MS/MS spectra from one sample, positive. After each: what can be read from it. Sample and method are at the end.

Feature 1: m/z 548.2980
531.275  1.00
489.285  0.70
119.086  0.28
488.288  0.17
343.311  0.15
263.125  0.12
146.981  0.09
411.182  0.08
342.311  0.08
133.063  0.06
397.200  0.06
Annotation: Tentative composition C33H42NO6+. A better scan would help confirm this. It comes off at 133 s.
Assigned peaks: 119.086 C9H11+; 397.200 C24H29O5+; 411.182 C24H27O6+; 489.285 C31H39NO4+•; 531.275 C33H39O6+ loss of NH3

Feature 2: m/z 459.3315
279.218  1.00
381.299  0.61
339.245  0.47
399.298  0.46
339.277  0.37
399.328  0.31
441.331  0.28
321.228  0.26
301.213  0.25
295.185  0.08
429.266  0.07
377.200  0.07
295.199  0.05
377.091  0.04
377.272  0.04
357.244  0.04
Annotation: The ion is C25H47O7+. Another ion of the same compound would help confirm this. It comes off at 134 s.

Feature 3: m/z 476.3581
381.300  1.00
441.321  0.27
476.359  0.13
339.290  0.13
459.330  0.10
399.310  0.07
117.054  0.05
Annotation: Tentative composition C25H50NO7+. It comes off at 137 s.
Assigned peaks: 117.054 C5H9O3+; 339.290 C21H39O3+; 381.300 C23H41O4+ loss of C2H9NO3; 399.310 C23H43O5+ loss of C2H7NO2; 441.321 C25H45O6+ loss of H2O + NH3; 459.330 C25H47O7+ loss of NH3; 476.359 precursor

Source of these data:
Source: Rattus norvegicus
Method: RP LC-QTOF
Material: plasma
Dataset: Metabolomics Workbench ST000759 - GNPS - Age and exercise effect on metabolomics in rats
